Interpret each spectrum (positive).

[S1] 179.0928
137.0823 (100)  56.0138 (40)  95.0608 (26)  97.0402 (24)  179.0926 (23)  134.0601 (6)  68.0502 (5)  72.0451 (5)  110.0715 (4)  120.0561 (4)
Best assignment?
C8H11N4O+; most likely C8H10N4O as [M+H]+. No structure assigned. Class: Azoles. tR 13.3 min.
Structure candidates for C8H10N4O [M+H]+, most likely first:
0.11 5-methyl-3-[(4-methylpyrazol-1-yl)methyl]-1,2,4-oxadiazole, Cc1cnn(Cc2noc(C)n2)c1
0.05 5-methyl-3-[(5-methylpyrazol-1-yl)methyl]-1,2,4-oxadiazole, Cc1nc(Cn2nccc2C)no1
0.04 5-methyl-3-[(3-methylpyrazol-1-yl)methyl]-1,2,4-oxadiazole, Cc1ccn(Cc2noc(C)n2)n1
0.80 something else
Assigned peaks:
179.0926: C8H11N4O+ (precursor)
137.0823: C6H9N4+ (C2H2O lost)
120.0561: C6H6N3+ (C2H5NO lost)
110.0715: C5H8N3+ (C3H3NO lost)
97.0402: C4H5N2O+ (C4H6N2 lost)
95.0608: C5H7N2+ (C3H4N2O lost)
72.0451: C3H6NO+
68.0502: C4H6N+
56.0138: C2H2NO+

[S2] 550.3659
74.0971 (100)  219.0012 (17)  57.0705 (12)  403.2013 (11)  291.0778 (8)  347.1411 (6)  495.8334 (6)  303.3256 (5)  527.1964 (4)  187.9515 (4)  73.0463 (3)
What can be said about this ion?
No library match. No formula scored well. Low-mass fragments fit 74.0971 C4H12N+, 57.0705 C4H9+. tR 12.9 min.

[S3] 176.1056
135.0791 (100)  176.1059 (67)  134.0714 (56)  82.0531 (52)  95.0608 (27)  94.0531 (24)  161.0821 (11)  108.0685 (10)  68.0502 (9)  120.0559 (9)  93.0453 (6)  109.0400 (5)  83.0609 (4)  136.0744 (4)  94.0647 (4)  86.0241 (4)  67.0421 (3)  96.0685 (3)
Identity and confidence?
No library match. No formula scored well. Low-mass fragments fit 161.0821 C8H9N4+, 134.0714 C7H8N3+, 120.0559 C6H6N3+. tR 13.1 min.

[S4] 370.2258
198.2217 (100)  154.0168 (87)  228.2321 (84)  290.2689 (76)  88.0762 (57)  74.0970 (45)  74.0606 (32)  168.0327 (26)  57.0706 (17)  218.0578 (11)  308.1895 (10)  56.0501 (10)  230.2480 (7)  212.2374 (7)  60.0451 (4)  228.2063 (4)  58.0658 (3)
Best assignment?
Best ion formula, uncertain: C16H36NO6S+. tR 12.8 min.
Assigned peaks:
308.1895: C14H30NO4S+ (C2H6O2 lost)
290.2689: C16H36NO3+ (SO3 lost)
230.2480: C14H32NO+
228.2321: C14H30NO+
212.2374: C14H30N+
198.2217: C13H28N+
168.0327: C4H10NO4S+
154.0168: C3H8NO4S+
88.0762: C4H10NO+
74.0970: C4H12N+
74.0606: C3H8NO+
60.0451: C2H6NO+
57.0706: C4H9+
56.0501: C3H6N+

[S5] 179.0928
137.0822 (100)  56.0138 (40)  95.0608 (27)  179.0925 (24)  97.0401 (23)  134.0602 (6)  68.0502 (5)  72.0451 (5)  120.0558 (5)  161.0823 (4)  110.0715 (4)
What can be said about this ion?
C8H11N4O+; most likely C8H10N4O as [M+H]+. No structure assigned. Class: Azoles. tR 12.8 min.
Structure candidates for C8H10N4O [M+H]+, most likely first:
0.11 5-methyl-3-[(4-methylpyrazol-1-yl)methyl]-1,2,4-oxadiazole, Cc1cnn(Cc2noc(C)n2)c1
0.05 5-methyl-3-[(5-methylpyrazol-1-yl)methyl]-1,2,4-oxadiazole, Cc1nc(Cn2nccc2C)no1
0.04 5-methyl-3-[(3-methylpyrazol-1-yl)methyl]-1,2,4-oxadiazole, Cc1ccn(Cc2noc(C)n2)n1
0.80 something else
Assigned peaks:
179.0925: C8H11N4O+ (precursor)
137.0822: C6H9N4+ (C2H2O lost)
120.0558: C6H6N3+ (C2H5NO lost)
97.0401: C4H5N2O+ (C4H6N2 lost)
95.0608: C5H7N2+ (C3H4N2O lost)
72.0451: C3H6NO+
68.0502: C4H6N+
56.0138: C2H2NO+

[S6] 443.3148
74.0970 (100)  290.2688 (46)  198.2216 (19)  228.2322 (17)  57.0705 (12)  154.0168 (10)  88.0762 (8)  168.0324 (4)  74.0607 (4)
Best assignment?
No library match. No formula scored well. Low-mass fragments fit 88.0762 C4H10NO+, 74.0970 C4H12N+. tR 12.8 min.

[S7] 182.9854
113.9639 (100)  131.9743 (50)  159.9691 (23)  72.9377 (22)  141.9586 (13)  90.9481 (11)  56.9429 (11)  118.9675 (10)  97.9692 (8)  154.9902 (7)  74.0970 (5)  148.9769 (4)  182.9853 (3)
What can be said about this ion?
Likely inorganic or metal-containing ion. tR 14.0 min.

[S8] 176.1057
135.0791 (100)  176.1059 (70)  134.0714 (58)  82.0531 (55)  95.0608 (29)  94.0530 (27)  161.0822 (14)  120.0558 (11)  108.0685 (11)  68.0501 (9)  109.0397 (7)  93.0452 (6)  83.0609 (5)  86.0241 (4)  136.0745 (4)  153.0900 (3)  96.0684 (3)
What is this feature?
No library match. No formula scored well. Low-mass fragments fit 161.0822 C8H9N4+, 134.0714 C7H8N3+, 120.0558 C6H6N3+, 68.0501 C4H6N+. tR 12.7 min.

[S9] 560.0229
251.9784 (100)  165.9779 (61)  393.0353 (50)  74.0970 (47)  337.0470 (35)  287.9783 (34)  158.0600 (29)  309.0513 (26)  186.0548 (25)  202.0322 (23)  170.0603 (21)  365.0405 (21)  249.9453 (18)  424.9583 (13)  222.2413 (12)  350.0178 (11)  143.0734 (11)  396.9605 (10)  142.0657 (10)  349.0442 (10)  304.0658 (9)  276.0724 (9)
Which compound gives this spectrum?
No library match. No formula scored well. Low-mass fragments fit 158.0600 C10H8NO+, 142.0657 C10H8N+, 74.0970 C4H12N+. tR 12.4 min.

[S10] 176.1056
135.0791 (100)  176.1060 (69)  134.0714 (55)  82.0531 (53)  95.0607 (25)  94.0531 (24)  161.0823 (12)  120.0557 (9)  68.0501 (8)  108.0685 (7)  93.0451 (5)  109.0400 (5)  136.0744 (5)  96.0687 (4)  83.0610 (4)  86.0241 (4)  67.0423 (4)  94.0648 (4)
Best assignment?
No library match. No formula scored well. Low-mass fragments fit 161.0823 C8H9N4+, 134.0714 C7H8N3+, 120.0557 C6H6N3+, 68.0501 C4H6N+. tR 13.4 min.

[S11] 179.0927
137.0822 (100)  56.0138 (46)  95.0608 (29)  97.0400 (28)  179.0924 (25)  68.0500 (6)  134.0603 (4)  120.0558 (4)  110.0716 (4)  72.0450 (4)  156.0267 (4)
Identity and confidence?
C8H11N4O+; most likely C8H10N4O as [M+H]+. No structure assigned. tR 13.7 min.
Structure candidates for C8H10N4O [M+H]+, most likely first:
0.11 5-methyl-3-[(4-methylpyrazol-1-yl)methyl]-1,2,4-oxadiazole, Cc1cnn(Cc2noc(C)n2)c1
0.05 5-methyl-3-[(5-methylpyrazol-1-yl)methyl]-1,2,4-oxadiazole, Cc1nc(Cn2nccc2C)no1
0.04 5-methyl-3-[(3-methylpyrazol-1-yl)methyl]-1,2,4-oxadiazole, Cc1ccn(Cc2noc(C)n2)n1
0.80 something else
Assigned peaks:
179.0924: C8H11N4O+ (precursor)
137.0822: C6H9N4+ (C2H2O lost)
120.0558: C6H6N3+ (C2H5NO lost)
97.0400: C4H5N2O+ (C4H6N2 lost)
95.0608: C5H7N2+ (C3H4N2O lost)
68.0500: C4H6N+
56.0138: C2H2NO+

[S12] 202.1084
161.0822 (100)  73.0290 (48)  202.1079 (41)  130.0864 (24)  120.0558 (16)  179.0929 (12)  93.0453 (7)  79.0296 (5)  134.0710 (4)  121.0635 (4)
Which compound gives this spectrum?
Best ion formula, uncertain: C10H12N5+. This spectrum alone may not be enough to confirm it. tR 13.9 min.
Assigned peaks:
202.1079: C10H12N5+ (precursor)
161.0822: C8H9N4+ (C2H3N lost)
134.0710: C7H8N3+ (C3H4N2 lost)
120.0558: C6H6N3+ (C4H6N2 lost)
93.0453: C5H5N2+
79.0296: C4H3N2+

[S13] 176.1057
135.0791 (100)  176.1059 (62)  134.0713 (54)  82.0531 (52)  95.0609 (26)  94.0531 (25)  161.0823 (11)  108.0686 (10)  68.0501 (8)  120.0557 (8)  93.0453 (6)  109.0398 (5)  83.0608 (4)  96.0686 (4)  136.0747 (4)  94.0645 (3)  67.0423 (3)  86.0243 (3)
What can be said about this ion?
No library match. No formula scored well. Low-mass fragments fit 161.0823 C8H9N4+, 134.0713 C7H8N3+, 120.0557 C6H6N3+, 68.0501 C4H6N+. tR 13.8 min.

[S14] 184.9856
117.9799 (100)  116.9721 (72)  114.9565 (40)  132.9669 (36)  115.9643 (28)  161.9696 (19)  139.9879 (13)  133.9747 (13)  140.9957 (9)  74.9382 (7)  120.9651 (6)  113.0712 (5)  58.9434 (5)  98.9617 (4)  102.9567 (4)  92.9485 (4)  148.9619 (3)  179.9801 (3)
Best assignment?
Likely inorganic or metal-containing ion. tR 14.0 min.

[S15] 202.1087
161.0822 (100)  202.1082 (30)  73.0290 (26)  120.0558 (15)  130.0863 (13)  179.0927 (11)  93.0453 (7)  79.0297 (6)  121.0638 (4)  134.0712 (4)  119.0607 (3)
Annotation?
The ion is C10H12N5+. A better scan would help confirm this. tR 12.8 min.
Assigned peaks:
202.1082: C10H12N5+ (precursor)
161.0822: C8H9N4+ (C2H3N lost)
120.0558: C6H6N3+ (C4H6N2 lost)
93.0453: C5H5N2+
79.0297: C4H3N2+

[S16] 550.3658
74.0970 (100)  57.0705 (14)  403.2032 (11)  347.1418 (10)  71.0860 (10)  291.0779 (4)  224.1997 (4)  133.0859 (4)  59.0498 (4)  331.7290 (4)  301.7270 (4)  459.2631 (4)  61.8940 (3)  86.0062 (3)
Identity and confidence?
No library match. No formula scored well. Low-mass fragments fit 74.0970 C4H12N+, 71.0860 C5H11+, 57.0705 C4H9+. tR 13.3 min.

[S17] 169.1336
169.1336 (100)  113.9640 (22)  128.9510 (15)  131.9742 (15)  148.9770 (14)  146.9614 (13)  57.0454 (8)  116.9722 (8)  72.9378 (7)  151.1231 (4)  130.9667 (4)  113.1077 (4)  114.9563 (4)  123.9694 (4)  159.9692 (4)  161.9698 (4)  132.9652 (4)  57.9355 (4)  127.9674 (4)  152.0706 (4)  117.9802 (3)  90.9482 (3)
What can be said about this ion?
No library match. No formula scored well. Losses from the precursor: H2O to 151.1231. Low-mass fragments fit 151.1231 C9H15N2+, 113.1077 C6H13N2+. tR 14.0 min.

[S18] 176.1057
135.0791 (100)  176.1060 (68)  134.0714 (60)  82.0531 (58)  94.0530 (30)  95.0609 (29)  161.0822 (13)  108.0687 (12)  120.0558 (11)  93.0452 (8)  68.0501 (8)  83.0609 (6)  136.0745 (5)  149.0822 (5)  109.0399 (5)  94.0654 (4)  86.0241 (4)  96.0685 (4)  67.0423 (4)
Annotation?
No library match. No formula scored well. Low-mass fragments fit 161.0822 C8H9N4+, 134.0714 C7H8N3+, 120.0558 C6H6N3+, 68.0501 C4H6N+. tR 12.3 min.

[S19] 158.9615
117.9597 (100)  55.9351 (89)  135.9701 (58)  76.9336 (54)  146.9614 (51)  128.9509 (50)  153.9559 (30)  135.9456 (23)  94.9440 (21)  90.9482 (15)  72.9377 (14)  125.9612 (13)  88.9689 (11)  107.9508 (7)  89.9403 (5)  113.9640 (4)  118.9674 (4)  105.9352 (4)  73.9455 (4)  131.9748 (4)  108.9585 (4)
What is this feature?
Likely inorganic or metal-containing ion. tR 14.0 min.

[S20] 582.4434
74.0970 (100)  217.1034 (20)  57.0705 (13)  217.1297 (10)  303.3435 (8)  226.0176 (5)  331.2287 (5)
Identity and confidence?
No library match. No formula scored well. Low-mass fragments fit 74.0970 C4H12N+, 57.0705 C4H9+. tR 12.7 min.

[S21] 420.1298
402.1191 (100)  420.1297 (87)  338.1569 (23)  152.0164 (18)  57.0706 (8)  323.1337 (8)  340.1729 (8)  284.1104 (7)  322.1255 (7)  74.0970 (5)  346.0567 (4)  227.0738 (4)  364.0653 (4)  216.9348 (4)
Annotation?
C21H26NO4S2+; most likely C21H25NO4S2 as [M+H]+. No structure assigned. tR 12.5 min.
Assigned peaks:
420.1297: C21H26NO4S2+ (precursor)
402.1191: C21H24NO3S2+ (H2O lost)
346.0567: C17H16NO3S2+ (C4H10O lost)
340.1729: C21H26NOS+ (SO3 lost)
284.1104: C17H18NOS+
227.0738: C11H15O3S+
152.0164: C7H6NOS+
74.0970: C4H12N+
57.0706: C4H9+

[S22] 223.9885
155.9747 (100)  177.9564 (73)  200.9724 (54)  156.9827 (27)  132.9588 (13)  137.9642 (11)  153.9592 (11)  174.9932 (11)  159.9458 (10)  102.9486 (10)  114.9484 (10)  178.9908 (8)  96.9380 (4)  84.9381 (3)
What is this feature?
Likely inorganic or metal-containing ion. tR 14.0 min.

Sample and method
Instrument: Q Exactive HF
Preparation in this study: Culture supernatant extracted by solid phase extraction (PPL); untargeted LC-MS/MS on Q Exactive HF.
Sample: extract: solid phase extraction (PPL); material: culture supernatant
Data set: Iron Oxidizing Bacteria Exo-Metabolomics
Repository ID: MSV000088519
